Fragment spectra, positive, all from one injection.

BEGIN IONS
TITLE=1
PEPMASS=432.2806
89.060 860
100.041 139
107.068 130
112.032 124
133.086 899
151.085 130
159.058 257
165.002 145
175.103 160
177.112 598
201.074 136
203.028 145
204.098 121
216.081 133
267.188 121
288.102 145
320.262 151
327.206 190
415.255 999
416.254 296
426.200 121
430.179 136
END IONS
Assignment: Tentative composition C18H42NO10+. Eluted at 0.8 min.

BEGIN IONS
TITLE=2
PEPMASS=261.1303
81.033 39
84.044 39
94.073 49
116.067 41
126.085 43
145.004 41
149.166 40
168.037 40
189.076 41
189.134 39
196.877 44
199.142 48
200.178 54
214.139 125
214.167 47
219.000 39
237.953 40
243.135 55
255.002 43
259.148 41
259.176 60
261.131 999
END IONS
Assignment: Fragments with one fitting formula: 84.044 C4H6NO+. Often a marker: 84.044 (glutamate or glutamine fragment); isomers are possible. Eluted at 1.0 min.

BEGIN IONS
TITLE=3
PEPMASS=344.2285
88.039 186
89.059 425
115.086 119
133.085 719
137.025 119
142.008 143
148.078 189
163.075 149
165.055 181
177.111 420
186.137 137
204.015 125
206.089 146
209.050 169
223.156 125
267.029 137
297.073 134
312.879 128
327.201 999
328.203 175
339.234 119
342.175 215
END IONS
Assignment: Tentatively heptaethylene glycol, OCCOCCOCCOCCOCCOCCOCCO (C14H30O8, [M+NH4]+). Eluted at 0.8 min.

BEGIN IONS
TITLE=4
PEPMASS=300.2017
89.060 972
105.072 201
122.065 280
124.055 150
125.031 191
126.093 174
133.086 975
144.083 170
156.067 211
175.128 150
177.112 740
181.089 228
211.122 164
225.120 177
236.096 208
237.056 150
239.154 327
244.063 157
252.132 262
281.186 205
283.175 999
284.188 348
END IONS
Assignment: Tentative composition C12H30NO7+. Eluted at 2.3 min.

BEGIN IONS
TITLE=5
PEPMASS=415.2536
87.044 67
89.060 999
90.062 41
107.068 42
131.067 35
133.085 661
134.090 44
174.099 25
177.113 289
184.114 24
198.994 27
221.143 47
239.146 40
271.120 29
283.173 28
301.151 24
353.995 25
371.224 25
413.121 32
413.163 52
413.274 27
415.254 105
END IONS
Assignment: [M+H]+ of C18H38O10, probably Nonaethylene glycol, OCCOCCOCCOCCOCCOCCOCCOCCOCCO. Class: Organooxygen compounds. A better scan would help confirm this. Eluted at 2.4 min.
Annotated peaks: m/z 87.044 C4H7O2+; m/z 89.060 C4H9O2+; m/z 133.085 C6H13O3+; m/z 415.254 precursor
Possible structures for C18H38O10 [M+H]+ (probability): Nonaethylene glycol, OCCOCCOCCOCCOCCOCCOCCOCCOCCO: 0.90; something else: 0.10

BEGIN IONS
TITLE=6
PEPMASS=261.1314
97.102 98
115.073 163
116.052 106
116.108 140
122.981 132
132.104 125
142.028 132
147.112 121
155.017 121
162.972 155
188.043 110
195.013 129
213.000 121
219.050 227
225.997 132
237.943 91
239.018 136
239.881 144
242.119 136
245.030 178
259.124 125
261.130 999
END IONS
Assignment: Tentative composition C10H22NaO6+. This ion alone may not settle the call. Some main peaks are unassigned, so the spectrum may be mixed. Eluted at 1.5 min.

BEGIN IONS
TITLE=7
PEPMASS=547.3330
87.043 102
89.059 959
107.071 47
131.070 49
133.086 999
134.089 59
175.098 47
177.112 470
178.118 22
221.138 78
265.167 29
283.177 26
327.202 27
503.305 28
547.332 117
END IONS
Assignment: [M+H]+ of C24H50O13, probably dodecaethylene glycol, OCCOCCOCCOCCOCCOCCOCCOCCOCCOCCOCCOCCO. Class: Organooxygen compounds. Eluted at 2.6 min.
Annotated peaks: m/z 87.043 C4H7O2+; m/z 89.059 C4H9O2+; m/z 107.071 C4H11O3+; m/z 131.070 C6H11O3+; m/z 133.086 C6H13O3+; m/z 177.112 C8H17O4+; m/z 221.138 C10H21O5+; m/z 547.332 precursor
Possible structures for C24H50O13 [M+H]+ (probability): dodecaethylene glycol, OCCOCCOCCOCCOCCOCCOCCOCCOCCOCCOCCOCCO: 0.70; something else: 0.30

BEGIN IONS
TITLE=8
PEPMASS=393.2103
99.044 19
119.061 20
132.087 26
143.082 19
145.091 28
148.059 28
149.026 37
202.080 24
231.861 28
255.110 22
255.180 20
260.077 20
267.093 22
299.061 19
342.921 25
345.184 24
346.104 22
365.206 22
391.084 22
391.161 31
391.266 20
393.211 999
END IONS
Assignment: Tentative composition C16H34NaO9+. This ion alone may not settle the call. Eluted at 2.1 min.

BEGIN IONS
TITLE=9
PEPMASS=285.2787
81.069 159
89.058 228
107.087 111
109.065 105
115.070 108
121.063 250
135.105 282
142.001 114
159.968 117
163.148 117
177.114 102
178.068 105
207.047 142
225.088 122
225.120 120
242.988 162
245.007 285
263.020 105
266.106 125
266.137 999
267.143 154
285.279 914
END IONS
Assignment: Composition C18H37O2+; not identified further. A better scan would help confirm this. Some main peaks are unassigned, so the spectrum may be mixed. Eluted at 0.9 min.

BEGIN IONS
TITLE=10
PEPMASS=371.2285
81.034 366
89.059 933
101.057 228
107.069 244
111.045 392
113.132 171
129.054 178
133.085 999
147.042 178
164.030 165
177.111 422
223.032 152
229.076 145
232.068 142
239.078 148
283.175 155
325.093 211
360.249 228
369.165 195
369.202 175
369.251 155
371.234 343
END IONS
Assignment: Fragments with one fitting formula: 113.132 C8H17+, 89.059 C4H9O2+, 81.034 C5H5O+. Often a marker: 89.059 (polyethylene glycol unit); isomers are possible. Eluted at 0.8 min.

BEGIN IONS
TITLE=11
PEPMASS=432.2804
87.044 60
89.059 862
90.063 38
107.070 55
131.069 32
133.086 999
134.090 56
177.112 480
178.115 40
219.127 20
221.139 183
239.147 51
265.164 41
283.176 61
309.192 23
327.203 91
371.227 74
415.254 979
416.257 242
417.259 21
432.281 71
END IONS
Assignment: [M+NH4]+ of C18H38O10, probably Nonaethylene glycol, OCCOCCOCCOCCOCCOCCOCCOCCOCCO. Eluted at 2.5 min.
Annotated peaks: m/z 87.044 C4H7O2+; m/z 89.059 C4H9O2+; m/z 107.070 C4H11O3+; m/z 133.086 C6H13O3+; m/z 177.112 C8H17O4+; m/z 221.139 C10H21O5+; m/z 283.176 C12H27O7+; m/z 327.203 C14H31O8+; m/z 371.227 C16H35O9+ (C2H7NO lost); m/z 415.254 C18H39O10+ (NH3 lost); m/z 432.281 precursor
Possible structures for C18H38O10 [M+NH4]+ (probability): Nonaethylene glycol, OCCOCCOCCOCCOCCOCCOCCOCCOCCO: 0.86; something else: 0.14

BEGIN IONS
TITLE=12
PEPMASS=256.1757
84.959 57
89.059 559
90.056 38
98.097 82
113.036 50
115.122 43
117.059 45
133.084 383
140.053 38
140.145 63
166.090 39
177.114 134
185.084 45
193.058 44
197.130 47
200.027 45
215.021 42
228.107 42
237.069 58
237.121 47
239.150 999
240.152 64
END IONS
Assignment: Tentative composition C10H26NO6+. Eluted at 2.2 min.
Annotated peaks: m/z 89.059 C4H9O2+; m/z 98.097 C6H12N+; m/z 239.150 C10H23O6+ (NH3 lost)
Possible structures for C10H22O6 [M+NH4]+ (probability): pentaethylene glycol, OCCOCCOCCOCCOCCO: 0.23; something else: 0.77

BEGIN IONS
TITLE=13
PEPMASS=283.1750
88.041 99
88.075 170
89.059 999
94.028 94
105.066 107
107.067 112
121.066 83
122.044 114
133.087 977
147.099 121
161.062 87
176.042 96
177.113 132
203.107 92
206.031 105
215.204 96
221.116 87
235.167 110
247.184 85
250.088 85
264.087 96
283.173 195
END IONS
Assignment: Tentatively Hexaethylene glycol, OCCOCCOCCOCCOCCOCCO (C12H26O7, [M+H]+). Eluted at 2.3 min.
Annotated peaks: m/z 89.059 C4H9O2+; m/z 133.087 C6H13O3+; m/z 177.113 C8H17O4+; m/z 283.173 precursor
Possible structures for C12H26O7 [M+H]+ (probability): Hexaethylene glycol, OCCOCCOCCOCCOCCOCCO: 0.56; something else: 0.44

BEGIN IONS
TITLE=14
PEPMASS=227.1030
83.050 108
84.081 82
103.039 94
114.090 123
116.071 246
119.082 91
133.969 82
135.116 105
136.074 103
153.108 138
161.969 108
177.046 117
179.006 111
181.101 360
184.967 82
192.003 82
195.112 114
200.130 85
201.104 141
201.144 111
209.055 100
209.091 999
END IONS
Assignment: Tentative composition C10H15N2O4+. Eluted at 0.8 min.

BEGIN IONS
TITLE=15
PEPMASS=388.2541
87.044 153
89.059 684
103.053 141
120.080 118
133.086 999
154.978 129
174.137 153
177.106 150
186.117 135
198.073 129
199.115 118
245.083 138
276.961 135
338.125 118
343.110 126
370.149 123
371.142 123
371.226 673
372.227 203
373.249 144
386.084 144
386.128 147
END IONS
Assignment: [M+NH4]+ of C16H34O9, probably Octaethylene glycol, OCCOCCOCCOCCOCCOCCOCCOCCO. Some main peaks are unassigned, so the spectrum may be mixed. Eluted at 0.7 min.

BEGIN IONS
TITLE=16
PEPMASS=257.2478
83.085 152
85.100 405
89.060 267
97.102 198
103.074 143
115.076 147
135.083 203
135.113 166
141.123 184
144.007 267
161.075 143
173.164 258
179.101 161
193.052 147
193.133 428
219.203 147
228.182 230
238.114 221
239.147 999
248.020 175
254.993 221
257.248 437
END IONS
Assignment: Tentative composition C16H33O2+. Some main peaks are unassigned, so the spectrum may be mixed. Eluted at 1.9 min.

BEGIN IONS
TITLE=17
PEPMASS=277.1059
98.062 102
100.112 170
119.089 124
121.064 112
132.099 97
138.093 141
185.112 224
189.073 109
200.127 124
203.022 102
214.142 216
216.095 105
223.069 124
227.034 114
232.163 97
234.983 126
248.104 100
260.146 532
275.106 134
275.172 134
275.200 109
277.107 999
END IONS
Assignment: Fragments with one fitting formula: 100.112 C6H14N+. Eluted at 0.7 min.

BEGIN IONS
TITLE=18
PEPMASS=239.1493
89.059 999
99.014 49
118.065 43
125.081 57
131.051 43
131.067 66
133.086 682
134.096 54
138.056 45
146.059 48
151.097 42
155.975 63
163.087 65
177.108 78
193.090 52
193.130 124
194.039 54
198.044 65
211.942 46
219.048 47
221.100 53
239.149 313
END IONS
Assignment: Tentatively pentaethylene glycol, OCCOCCOCCOCCOCCO or a related isomer (C10H22O6, [M+H]+). Eluted at 2.2 min.
Annotated peaks: m/z 89.059 C4H9O2+; m/z 133.086 C6H13O3+; m/z 151.097 C6H15O4+ (C4H8O2 lost); m/z 239.149 precursor
Possible structures for C10H22O6 [M+H]+ (probability): pentaethylene glycol, OCCOCCOCCOCCOCCO: 0.45; something else: 0.55

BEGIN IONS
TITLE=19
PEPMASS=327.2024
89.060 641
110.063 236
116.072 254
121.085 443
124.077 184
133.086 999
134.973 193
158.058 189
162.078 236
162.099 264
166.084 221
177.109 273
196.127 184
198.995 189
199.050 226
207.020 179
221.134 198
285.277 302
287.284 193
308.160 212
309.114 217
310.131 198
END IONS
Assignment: Fragments with one fitting formula: 133.086 C6H13O3+, 89.060 C4H9O2+. Often a marker: 133.086 (polyethylene glycol unit), 89.060 (polyethylene glycol unit); isomers are possible. Eluted at 0.8 min.

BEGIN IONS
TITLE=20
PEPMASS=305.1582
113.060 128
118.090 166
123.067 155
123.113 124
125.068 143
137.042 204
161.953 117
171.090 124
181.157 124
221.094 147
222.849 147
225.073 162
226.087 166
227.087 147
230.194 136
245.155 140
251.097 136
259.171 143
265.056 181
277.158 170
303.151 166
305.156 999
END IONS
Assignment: Tentative composition C12H26NaO7+. This ion alone may not settle the call. Eluted at 1.3 min.

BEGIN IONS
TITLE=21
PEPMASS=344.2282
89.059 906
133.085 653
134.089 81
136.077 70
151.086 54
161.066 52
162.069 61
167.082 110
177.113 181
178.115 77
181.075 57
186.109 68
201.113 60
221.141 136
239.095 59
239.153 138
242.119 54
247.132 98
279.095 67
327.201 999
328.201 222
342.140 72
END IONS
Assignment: [M+NH4]+ of C14H30O8, probably heptaethylene glycol, OCCOCCOCCOCCOCCOCCOCCO. A better scan would help confirm this. Eluted at 2.3 min.
Annotated peaks: m/z 89.059 C4H9O2+; m/z 133.085 C6H13O3+; m/z 177.113 C8H17O4+; m/z 327.201 C14H31O8+ (NH3 lost)
Possible structures for C14H30O8 [M+NH4]+ (probability): heptaethylene glycol, OCCOCCOCCOCCOCCOCCOCCO: 0.89; something else: 0.11

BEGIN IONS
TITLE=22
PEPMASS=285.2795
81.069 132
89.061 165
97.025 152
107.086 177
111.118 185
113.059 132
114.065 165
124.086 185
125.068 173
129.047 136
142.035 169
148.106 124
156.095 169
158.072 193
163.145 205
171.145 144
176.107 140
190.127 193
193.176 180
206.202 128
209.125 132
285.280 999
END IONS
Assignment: Composition C18H37O2+; not identified further. A better scan would help confirm this. Some main peaks are unassigned, so the spectrum may be mixed. Eluted at 2.0 min.

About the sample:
Source: Homo sapiens
Mass spectrometer: maXis
Material: feces (swab extract)
Extract: 90% ethanol
Title: AMG 500 09202016
